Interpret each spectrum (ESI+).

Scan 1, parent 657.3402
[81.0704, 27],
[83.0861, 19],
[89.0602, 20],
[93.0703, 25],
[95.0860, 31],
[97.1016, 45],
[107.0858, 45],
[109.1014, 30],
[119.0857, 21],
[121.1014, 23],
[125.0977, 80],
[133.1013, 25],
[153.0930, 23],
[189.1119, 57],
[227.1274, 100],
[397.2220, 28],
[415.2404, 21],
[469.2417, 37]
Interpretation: Low-mass fragments fit 133.1013 C10H13+, 121.1014 C9H13+, 119.0857 C9H11+, 109.1014 C8H13+, 107.0858 C8H11+, 97.1016 C7H13+, 95.0860 C7H11+, 93.0703 C7H9+, 89.0602 C4H9O2+, 83.0861 C6H11+, 81.0704 C6H9+. No confident formula. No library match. Observed at 300 s.

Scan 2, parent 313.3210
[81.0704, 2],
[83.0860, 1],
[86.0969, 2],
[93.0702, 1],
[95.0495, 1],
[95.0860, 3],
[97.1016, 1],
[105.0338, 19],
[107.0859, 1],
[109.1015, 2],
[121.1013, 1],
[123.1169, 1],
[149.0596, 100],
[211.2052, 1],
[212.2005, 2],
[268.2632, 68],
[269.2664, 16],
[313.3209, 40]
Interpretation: Best ion formula, uncertain: C19H41N2O+. Observed at 300 s.

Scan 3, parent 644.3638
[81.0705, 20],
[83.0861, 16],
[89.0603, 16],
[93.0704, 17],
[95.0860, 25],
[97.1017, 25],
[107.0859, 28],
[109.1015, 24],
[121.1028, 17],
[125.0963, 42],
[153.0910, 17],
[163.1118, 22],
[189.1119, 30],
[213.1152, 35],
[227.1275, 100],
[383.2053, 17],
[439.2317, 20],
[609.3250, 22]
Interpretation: Ranked ion formulas (unconfirmed): C32H54NO12+ (score 0.66, explains 91%). The first would be C32H50O12 as [M+NH4]+. Under C32H54NO12+: peaks explained: 439.2317 C23H35O8+, 383.2053 C20H31O7+, 227.1275 C12H19O4+, 189.1119 C9H17O4+, 163.1118 C11H15O+, 153.0910 C9H13O2+, 125.0963 C8H13O+, 109.1015 C8H13+, 107.0859 C8H11+, 97.1017 C7H13+, 95.0860 C7H11+, 93.0704 C7H9+, 89.0603 C4H9O2+, 83.0861 C6H11+, 81.0705 C6H9+. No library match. Observed at 300 s.

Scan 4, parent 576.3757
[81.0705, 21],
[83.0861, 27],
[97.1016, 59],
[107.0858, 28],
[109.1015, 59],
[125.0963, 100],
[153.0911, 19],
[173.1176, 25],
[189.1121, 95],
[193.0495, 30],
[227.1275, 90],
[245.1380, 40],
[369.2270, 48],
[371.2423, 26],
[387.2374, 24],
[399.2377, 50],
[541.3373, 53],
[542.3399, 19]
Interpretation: Best ion formula, uncertain: C29H54NO10+. Observed at 301 s.
Peaks: 81.0705 C6H9+ | 83.0861 C6H11+ | 97.1016 C7H13+ | 107.0858 C8H11+ | 109.1015 C8H13+ | 125.0963 C8H13O+ | 153.0911 C9H13O2+ | 173.1176 C9H17O3+ | 189.1121 C9H17O4+ | 193.0495 C10H9O4+ | 227.1275 C12H19O4+ | 245.1380 C12H21O5+ | 369.2270 C20H33O6+ | 371.2423 C20H35O6+ | 387.2374 C20H35O7+ | 399.2377 C21H35O7+ | 541.3373 C29H49O9+ (H2O + NH3 lost)

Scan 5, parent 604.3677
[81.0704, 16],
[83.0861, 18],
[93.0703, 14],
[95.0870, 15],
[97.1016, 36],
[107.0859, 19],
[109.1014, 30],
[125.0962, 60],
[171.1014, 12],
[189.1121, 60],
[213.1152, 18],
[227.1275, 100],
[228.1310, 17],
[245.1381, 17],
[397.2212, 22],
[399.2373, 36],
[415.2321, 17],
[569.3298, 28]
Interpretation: Best ion formula, uncertain: C30H54NO11+. Observed at 301 s.
Peaks: 81.0704 C6H9+ | 83.0861 C6H11+ | 93.0703 C7H9+ | 97.1016 C7H13+ | 107.0859 C8H11+ | 109.1014 C8H13+ | 125.0962 C8H13O+ | 171.1014 C9H15O3+ | 189.1121 C9H17O4+ | 213.1152 C14H15NO+• | 227.1275 C12H19O4+ | 245.1381 C12H21O5+ | 397.2212 C21H33O7+ | 399.2373 C21H35O7+ | 415.2321 C21H35O8+

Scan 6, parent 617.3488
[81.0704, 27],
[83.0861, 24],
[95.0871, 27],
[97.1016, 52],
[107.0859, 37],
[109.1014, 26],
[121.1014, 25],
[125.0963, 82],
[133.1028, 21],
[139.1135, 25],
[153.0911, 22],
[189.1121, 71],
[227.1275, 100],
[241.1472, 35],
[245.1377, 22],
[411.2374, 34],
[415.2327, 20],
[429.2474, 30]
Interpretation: Low-mass fragments fit 125.0963 C8H13O+, 121.1014 C9H13+, 109.1014 C8H13+, 107.0859 C8H11+, 97.1016 C7H13+, 83.0861 C6H11+, 81.0704 C6H9+. No confident formula. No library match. Observed at 301 s.

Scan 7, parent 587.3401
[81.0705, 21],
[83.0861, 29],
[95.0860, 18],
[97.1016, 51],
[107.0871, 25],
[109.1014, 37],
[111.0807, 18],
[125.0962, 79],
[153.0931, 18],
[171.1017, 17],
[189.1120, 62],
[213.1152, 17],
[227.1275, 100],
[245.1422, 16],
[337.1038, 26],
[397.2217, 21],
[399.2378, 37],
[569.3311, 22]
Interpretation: Best ion formula, uncertain: C30H51O11+. Observed at 301 s.
Peaks: 81.0705 C6H9+ | 83.0861 C6H11+ | 95.0860 C7H11+ | 97.1016 C7H13+ | 109.1014 C8H13+ | 111.0807 C7H11O+ | 125.0962 C8H13O+ | 171.1017 C9H15O3+ | 189.1120 C9H17O4+ | 227.1275 C12H19O4+ | 397.2217 C21H33O7+ | 399.2378 C21H35O7+ | 569.3311 C30H49O10+ (H2O lost)

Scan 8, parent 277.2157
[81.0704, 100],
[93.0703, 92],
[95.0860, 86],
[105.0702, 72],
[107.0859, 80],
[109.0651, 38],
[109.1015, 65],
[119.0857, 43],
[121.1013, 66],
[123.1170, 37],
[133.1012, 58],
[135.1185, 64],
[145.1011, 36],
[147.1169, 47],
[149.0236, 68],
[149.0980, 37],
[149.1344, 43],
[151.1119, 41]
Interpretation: Low-mass fragments fit 151.1119 C10H15O+, 147.1169 C11H15+, 145.1011 C11H13+, 133.1012 C10H13+, 123.1170 C9H15+, 121.1013 C9H13+, 119.0857 C9H11+, 109.1015 C8H13+, 109.0651 C7H9O+, 107.0859 C8H11+, 105.0702 C8H9+, 95.0860 C7H11+, 93.0703 C7H9+, 81.0704 C6H9+. Ranked ion formulas (unconfirmed): C18H29O2+ (score 0.47, explains 77%). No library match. Observed at 302 s.

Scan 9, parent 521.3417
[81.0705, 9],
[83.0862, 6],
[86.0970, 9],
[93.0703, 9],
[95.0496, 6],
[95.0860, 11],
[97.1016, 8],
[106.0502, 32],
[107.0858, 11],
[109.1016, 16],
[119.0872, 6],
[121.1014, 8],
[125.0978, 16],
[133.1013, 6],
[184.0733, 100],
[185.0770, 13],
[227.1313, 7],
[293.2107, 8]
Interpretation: A weak lead: LPC 18:2, C26H50NO7P, [M+H]+. What was isolated is the M+1 isotope of that ion. Observed at 302 s.

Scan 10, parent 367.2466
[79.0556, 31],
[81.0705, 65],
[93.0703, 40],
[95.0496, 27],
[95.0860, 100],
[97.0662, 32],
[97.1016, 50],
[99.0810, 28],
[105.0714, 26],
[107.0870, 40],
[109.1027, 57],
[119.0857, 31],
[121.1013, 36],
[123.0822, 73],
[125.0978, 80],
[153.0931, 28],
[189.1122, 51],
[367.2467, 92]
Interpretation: Best ion formula, uncertain: C21H35O5+. Observed at 302 s.

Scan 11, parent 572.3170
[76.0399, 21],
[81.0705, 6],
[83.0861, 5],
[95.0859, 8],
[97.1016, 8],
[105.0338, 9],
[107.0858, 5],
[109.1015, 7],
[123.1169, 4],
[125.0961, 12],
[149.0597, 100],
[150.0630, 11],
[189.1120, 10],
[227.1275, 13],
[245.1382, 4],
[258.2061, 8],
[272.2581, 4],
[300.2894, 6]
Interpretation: Low-mass fragments fit 125.0961 C8H13O+, 109.1015 C8H13+, 97.1016 C7H13+, 95.0859 C7H11+, 83.0861 C6H11+, 81.0705 C6H9+, 76.0399 C2H6NO2+. No confident formula. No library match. Observed at 303 s.

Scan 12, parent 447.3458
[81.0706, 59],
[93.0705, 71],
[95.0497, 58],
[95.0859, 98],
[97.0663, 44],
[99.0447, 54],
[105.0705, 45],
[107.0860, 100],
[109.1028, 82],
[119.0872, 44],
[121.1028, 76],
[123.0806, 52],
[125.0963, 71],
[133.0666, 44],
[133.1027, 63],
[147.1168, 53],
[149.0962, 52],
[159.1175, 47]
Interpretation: Low-mass fragments fit 159.1175 C12H15+, 149.0962 C10H13O+, 147.1168 C11H15+, 125.0963 C8H13O+, 123.0806 C8H11O+, 107.0860 C8H11+, 105.0705 C8H9+, 99.0447 C5H7O2+, 95.0859 C7H11+, 95.0497 C6H7O+, 93.0705 C7H9+, 81.0706 C6H9+. No confident formula. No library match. Observed at 304 s.

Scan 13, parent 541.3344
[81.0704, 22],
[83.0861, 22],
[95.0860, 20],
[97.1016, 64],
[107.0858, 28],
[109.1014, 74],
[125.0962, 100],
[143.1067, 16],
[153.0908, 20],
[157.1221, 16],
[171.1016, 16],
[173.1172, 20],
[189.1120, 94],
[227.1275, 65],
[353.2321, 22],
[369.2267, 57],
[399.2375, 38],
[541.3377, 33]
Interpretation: Low-mass fragments fit 143.1067 C8H15O2+, 125.0962 C8H13O+, 109.1014 C8H13+, 107.0858 C8H11+, 97.1016 C7H13+, 95.0860 C7H11+, 83.0861 C6H11+, 81.0704 C6H9+. Ranked ion formulas (unconfirmed): C27H50NaO9+ (score 0.49, explains 97%). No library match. Observed at 304 s.

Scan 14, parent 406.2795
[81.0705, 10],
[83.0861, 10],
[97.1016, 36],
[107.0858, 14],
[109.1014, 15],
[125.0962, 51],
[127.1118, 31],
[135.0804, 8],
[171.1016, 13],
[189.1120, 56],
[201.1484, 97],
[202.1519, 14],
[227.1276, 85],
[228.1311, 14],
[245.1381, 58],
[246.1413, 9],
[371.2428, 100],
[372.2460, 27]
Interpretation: Best ion formula, uncertain: C20H40NO7+. Observed at 305 s.
Peaks: 81.0705 C6H9+ | 83.0861 C6H11+ | 97.1016 C7H13+ | 107.0858 C8H11+ | 109.1014 C8H13+ | 125.0962 C8H13O+ | 127.1118 C8H15O+ | 135.0804 C9H11O+ | 171.1016 C9H15O3+ | 189.1120 C9H17O4+ | 201.1484 C11H21O3+ | 245.1381 C12H21O5+ | 371.2428 C20H35O6+ (H2O + NH3 lost)

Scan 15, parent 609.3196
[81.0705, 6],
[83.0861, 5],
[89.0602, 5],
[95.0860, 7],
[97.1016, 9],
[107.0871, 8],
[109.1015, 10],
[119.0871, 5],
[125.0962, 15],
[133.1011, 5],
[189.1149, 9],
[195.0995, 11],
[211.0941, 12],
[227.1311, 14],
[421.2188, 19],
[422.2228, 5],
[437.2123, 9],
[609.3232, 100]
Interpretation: Low-mass fragments fit 133.1011 C10H13+, 125.0962 C8H13O+, 109.1015 C8H13+, 97.1016 C7H13+, 95.0860 C7H11+, 89.0602 C4H9O2+, 83.0861 C6H11+, 81.0705 C6H9+. No confident formula. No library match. Observed at 305 s.

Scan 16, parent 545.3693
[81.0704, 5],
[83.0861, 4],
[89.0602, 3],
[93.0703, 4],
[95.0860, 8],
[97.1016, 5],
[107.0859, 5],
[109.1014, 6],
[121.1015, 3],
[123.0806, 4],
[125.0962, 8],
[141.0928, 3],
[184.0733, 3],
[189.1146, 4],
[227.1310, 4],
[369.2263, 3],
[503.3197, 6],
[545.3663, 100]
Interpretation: Low-mass fragments fit 125.0962 C8H13O+, 123.0806 C8H11O+, 121.1015 C9H13+, 109.1014 C8H13+, 107.0859 C8H11+, 97.1016 C7H13+, 95.0860 C7H11+, 93.0703 C7H9+, 89.0602 C4H9O2+, 83.0861 C6H11+, 81.0704 C6H9+. No confident formula. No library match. Observed at 305 s.

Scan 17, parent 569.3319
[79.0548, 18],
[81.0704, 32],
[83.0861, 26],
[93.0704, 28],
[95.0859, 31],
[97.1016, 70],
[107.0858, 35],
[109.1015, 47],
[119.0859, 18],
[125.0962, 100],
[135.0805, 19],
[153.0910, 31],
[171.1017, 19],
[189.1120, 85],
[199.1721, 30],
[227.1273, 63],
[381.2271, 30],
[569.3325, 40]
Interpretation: Ranked ion formulas (unconfirmed): C30H49O10+ (score 0.78, explains 95%). Under C30H49O10+: assigned ions: 381.2271 C21H33O6+, 227.1273 C12H19O4+, 189.1120 C9H17O4+, 171.1017 C9H15O3+, 153.0910 C9H13O2+, 135.0805 C9H11O+, 125.0962 C8H13O+, 119.0859 C9H11+, 109.1015 C8H13+, 107.0858 C8H11+, 97.1016 C7H13+, 95.0859 C7H11+, 93.0704 C7H9+, 83.0861 C6H11+, 81.0704 C6H9+, 79.0548 C6H7+. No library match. Observed at 306 s.

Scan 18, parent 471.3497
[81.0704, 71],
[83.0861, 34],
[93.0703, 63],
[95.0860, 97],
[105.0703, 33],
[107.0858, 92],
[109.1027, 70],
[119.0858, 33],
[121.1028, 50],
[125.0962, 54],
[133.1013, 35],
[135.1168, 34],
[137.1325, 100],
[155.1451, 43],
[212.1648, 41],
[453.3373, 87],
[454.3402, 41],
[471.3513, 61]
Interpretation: Low-mass fragments fit 137.1325 C10H17+, 135.1168 C10H15+, 133.1013 C10H13+, 125.0962 C8H13O+, 119.0858 C9H11+, 107.0858 C8H11+, 105.0703 C8H9+, 95.0860 C7H11+, 93.0703 C7H9+, 83.0861 C6H11+, 81.0704 C6H9+. No confident formula. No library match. Observed at 306 s.

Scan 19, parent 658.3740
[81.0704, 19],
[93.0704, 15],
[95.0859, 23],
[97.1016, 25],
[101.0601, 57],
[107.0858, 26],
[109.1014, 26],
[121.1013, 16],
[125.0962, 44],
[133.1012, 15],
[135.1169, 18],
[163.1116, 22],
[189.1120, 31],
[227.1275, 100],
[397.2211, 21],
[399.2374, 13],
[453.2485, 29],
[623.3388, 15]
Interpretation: Neutral losses: H2O + NH3 to 623.3388. Low-mass fragments fit 135.1169 C10H15+, 133.1012 C10H13+, 125.0962 C8H13O+, 121.1013 C9H13+, 109.1014 C8H13+, 107.0858 C8H11+, 101.0601 C5H9O2+, 97.1016 C7H13+, 95.0859 C7H11+, 93.0704 C7H9+, 81.0704 C6H9+. Ranked ion formulas (unconfirmed): C40H52NO7+ (score 0.41, explains 91%). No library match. Observed at 306 s.

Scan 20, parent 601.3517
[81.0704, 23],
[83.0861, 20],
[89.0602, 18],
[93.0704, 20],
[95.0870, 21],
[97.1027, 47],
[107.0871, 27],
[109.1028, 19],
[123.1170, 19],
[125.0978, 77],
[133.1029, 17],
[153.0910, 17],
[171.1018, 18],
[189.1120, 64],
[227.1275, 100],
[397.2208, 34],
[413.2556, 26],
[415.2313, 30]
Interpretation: Low-mass fragments fit 171.1018 C9H15O3+, 123.1170 C9H15+, 93.0704 C7H9+, 89.0602 C4H9O2+, 83.0861 C6H11+, 81.0704 C6H9+. No confident formula. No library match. Observed at 306 s.

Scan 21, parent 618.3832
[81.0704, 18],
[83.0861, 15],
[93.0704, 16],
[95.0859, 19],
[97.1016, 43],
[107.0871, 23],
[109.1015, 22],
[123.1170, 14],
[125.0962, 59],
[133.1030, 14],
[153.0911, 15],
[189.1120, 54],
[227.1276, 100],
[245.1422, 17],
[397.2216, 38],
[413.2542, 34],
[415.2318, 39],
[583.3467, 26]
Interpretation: Best ion formula, uncertain: C31H56NO11+. Observed at 307 s.
Peaks: 81.0704 C6H9+ | 83.0861 C6H11+ | 93.0704 C7H9+ | 95.0859 C7H11+ | 97.1016 C7H13+ | 109.1015 C8H13+ | 123.1170 C9H15+ | 125.0962 C8H13O+ | 153.0911 C9H13O2+ | 189.1120 C9H17O4+ | 227.1276 C12H19O4+ | 245.1422 C15H19NO2+• | 397.2216 C21H33O7+ | 413.2542 C22H37O7+ | 415.2318 C21H35O8+ | 583.3467 C31H51O10+ (H2O + NH3 lost)

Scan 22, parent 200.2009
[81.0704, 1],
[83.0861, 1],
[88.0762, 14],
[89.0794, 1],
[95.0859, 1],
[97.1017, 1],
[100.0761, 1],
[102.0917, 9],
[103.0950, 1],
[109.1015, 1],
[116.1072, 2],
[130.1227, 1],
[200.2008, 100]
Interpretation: Likely Dodecanamide, CCCCCCCCCCCC(N)=O or a close isomer (C12H25NO, [M+H]+). Likely class: Fatty Acyls. Observed at 308 s.
Chance of each structure for C12H25NO [M+H]+: Dodecanamide, CCCCCCCCCCCC(N)=O 82% | none of these 18%
Peaks: 83.0861 C6H11+ | 88.0762 C4H10NO+ | 95.0859 C7H11+ | 97.1017 C7H13+ | 100.0761 C5H10NO+ | 102.0917 C5H12NO+ (C7H14 lost) | 109.1015 C8H13+ (C4H13NO lost) | 116.1072 C6H14NO+ (C6H12 lost) | 130.1227 C7H16NO+ (C5H10 lost) | 200.2008 C12H26NO+ precursor

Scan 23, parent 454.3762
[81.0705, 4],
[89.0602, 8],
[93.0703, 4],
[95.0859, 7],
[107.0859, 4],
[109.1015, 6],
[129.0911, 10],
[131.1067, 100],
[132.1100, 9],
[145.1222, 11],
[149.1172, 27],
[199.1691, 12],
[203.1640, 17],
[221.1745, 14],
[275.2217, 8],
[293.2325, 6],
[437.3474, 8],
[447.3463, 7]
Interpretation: Low-mass fragments fit 149.1172 C7H17O3+, 131.1067 C7H15O2+, 129.0911 C7H13O2+, 109.1015 C8H13+, 95.0859 C7H11+, 89.0602 C4H9O2+. No confident formula. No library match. Observed at 308 s.

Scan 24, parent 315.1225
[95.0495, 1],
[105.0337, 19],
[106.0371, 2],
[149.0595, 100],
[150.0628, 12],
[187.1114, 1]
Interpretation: Tentatively Diethylene glycol dibenzoate, O=C(OCCOCCOC(=O)c1ccccc1)c1ccccc1 (C18H18O5, [M+H]+). Observed at 308 s.
Chance of each structure for C18H18O5 [M+H]+: Diethylene glycol dibenzoate, O=C(OCCOCCOC(=O)c1ccccc1)c1ccccc1 52% | none of these 48%
Peaks: 105.0337 C7H5O+ | 149.0595 C9H9O2+

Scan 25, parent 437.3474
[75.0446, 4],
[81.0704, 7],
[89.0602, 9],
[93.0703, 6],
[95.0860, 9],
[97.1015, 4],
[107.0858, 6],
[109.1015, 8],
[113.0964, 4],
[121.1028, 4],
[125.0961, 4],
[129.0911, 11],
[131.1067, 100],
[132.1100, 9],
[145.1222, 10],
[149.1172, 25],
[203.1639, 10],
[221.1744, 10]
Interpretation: Ranked ion formulas (unconfirmed): C23H49O7+ (score 0.62, explains 92%). The first would be C23H48O7 as [M+H]+. Under C23H49O7+: fragments: 221.1744 C11H25O4+, 203.1639 C11H23O3+, 149.1172 C7H17O3+, 145.1222 C8H17O2+, 131.1067 C7H15O2+, 129.0911 C7H13O2+, 125.0961 C8H13O+, 109.1015 C8H13+, 107.0858 C8H11+, 97.1015 C7H13+, 95.0860 C7H11+, 93.0703 C7H9+, 89.0602 C4H9O2+, 81.0704 C6H9+, 75.0446 C3H7O2+. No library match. Observed at 308 s.

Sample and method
Source: Homo sapiens
Acquired on: Q Exactive
Preparation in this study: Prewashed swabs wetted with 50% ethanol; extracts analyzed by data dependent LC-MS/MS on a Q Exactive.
Sample metadata: extract: 50% ethanol swab; material: skin and surface swab
Dataset: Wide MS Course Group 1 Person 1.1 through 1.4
